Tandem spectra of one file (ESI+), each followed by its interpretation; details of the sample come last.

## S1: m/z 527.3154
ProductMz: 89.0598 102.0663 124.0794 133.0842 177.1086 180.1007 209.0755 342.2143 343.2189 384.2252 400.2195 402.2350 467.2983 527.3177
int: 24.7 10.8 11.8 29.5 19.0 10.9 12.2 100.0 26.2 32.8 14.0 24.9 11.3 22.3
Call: By mass alone: 89.0598 C4H9O2+. Formula: undetermined. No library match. Eluted at 327 s.

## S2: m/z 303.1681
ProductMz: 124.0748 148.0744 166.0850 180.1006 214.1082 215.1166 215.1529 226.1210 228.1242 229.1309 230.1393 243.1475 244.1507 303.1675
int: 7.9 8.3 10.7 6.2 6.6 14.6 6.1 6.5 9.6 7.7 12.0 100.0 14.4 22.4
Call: Precursor loses C2H4O2 to 243.1475. [M+H]+ of C17H22N2O3; a weak lead is CCC1=C(C)C(=O)NC1=Cc1[nH]c(C)c(CCC(=O)O)c1C or something close to it. Likely class: Tetrapyrroles and derivatives. Estimated probability 0.51. Eluted at 315 s.
Possible structures for C17H22N2O3 [M+H]+ (probability): CCC1=C(C)C(=O)NC1=Cc1[nH]c(C)c(CCC(=O)O)c1C (0.29); CCC1=C(CC)C(=Cc2[nH]cc(CCC(=O)O)c2C)NC1=O (0.05); CCC1=C(C)C(=O)NC1=Cc1cc(C)c(CCCC(=O)O)[nH]1 (0.04); not listed (0.62)

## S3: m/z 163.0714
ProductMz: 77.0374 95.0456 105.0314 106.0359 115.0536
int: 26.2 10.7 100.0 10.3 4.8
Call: Formula: undetermined. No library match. Eluted at 299 s.

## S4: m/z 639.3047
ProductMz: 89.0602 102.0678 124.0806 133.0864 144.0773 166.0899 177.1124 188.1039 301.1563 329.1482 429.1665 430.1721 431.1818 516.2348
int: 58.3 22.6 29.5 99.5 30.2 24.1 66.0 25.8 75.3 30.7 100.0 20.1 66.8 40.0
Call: By mass alone: 89.0602 C4H9O2+. Formula: undetermined. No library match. Eluted at 321 s.

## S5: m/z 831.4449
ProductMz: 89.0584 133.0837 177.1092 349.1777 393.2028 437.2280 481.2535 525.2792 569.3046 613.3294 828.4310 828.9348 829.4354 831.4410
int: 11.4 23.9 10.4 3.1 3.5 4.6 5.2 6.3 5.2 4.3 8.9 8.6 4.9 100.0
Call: By mass alone: 89.0584 C4H9O2+. Formula: undetermined. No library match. Eluted at 278 s.

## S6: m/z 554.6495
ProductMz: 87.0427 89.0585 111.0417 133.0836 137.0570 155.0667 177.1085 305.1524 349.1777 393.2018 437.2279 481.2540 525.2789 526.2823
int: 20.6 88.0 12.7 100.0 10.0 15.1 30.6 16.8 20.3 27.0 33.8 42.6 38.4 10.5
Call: By mass alone: 89.0585 C4H9O2+, 87.0427 C4H7O2+. Formula: undetermined. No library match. Eluted at 277 s.

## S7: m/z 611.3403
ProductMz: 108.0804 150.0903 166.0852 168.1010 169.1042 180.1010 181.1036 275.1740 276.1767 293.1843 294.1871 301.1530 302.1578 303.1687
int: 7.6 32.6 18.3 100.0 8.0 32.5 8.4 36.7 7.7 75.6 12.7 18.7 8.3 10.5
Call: Ion C33H47N4O7+, likely [M+H]+ of C33H46N4O7; structure open. Likely class: Tetrapyrroles and derivatives. Estimated probability 0.82. Eluted at 317 s.

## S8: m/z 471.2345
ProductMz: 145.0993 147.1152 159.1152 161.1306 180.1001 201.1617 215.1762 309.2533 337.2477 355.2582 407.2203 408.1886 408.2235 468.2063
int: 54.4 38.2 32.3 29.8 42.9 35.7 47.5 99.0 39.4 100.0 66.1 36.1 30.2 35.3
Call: Precursor loses CH2O2 + H2O to 407.2203. Formula candidates: C25H36NaO7+ (score 0.34, explains 87%). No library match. Eluted at 310 s.

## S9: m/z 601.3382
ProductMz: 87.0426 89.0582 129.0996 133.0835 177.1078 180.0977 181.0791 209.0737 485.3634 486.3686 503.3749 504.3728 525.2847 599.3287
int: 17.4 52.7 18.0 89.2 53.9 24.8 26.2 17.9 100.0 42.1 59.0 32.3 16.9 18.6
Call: By mass alone: 87.0426 C4H7O2+. Formula: undetermined. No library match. Eluted at 297 s.

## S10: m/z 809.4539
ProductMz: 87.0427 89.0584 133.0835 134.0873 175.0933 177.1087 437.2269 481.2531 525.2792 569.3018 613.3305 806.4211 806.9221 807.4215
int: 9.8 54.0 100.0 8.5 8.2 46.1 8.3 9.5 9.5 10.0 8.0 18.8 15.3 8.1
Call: By mass alone: 89.0584 C4H9O2+, 87.0427 C4H7O2+. Formula: undetermined. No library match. Eluted at 279 s.

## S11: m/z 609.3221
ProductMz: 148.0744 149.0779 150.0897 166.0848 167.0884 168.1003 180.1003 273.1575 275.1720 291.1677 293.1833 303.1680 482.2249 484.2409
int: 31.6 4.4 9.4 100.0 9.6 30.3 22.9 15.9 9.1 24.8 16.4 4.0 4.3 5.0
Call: Ion C33H45N4O7+, likely [M+H]+ of C33H44N4O7; structure open. Likely class: Tetrapyrroles and derivatives. Estimated probability 0.86. Eluted at 313 s.
Possible structures for C33H44N4O7 [M+H]+ (probability): CCC1=C(C)C(Cc2[nH]c(Cc3[nH]c(CC4NC(=O)C(C)=C4CCO)c(C)c3CCC(=O)O)c(CCC(=O)O)c2C)NC1=O (0.10); not listed (0.90)

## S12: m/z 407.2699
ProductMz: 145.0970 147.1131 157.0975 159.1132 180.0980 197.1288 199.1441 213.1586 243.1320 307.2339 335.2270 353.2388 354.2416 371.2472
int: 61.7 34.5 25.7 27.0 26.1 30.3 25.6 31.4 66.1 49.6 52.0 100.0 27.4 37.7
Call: Precursor loses 2 H2O to 371.2472, 3 H2O to 353.2388. Formula: undetermined. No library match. Eluted at 295 s.

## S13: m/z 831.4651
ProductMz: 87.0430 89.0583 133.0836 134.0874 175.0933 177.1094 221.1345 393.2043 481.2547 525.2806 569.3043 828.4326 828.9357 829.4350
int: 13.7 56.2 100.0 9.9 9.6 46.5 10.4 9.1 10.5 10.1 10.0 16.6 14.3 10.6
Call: By mass alone: 89.0583 C4H9O2+, 87.0430 C4H7O2+. Formula: undetermined. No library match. Eluted at 280 s.

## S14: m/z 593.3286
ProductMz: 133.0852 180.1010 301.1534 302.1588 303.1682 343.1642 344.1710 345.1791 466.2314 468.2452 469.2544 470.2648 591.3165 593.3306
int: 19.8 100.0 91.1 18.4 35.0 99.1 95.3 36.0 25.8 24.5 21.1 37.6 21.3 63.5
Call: Formula: undetermined. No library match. Eluted at 324 s.

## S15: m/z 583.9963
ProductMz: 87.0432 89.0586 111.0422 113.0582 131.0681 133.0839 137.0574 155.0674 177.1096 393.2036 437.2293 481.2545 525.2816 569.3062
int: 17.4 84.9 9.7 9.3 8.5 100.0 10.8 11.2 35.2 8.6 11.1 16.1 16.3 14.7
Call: By mass alone: 89.0586 C4H9O2+, 87.0432 C4H7O2+. Formula: undetermined. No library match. Eluted at 282 s.

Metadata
Organism or sample type: Homo sapiens
MS platform: maXis
Extract: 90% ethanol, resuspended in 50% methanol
Material: feces (swab extract)
Method: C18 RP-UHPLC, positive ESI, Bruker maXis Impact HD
Project: feeding study
Repository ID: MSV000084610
